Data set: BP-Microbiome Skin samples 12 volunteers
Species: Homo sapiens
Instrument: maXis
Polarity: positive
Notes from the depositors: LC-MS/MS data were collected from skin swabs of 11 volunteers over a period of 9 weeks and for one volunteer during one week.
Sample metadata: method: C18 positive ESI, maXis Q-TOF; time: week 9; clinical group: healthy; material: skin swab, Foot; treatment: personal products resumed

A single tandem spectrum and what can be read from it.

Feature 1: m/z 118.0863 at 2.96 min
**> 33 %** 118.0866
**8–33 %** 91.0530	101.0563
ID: The ion is C5H12NO2+.
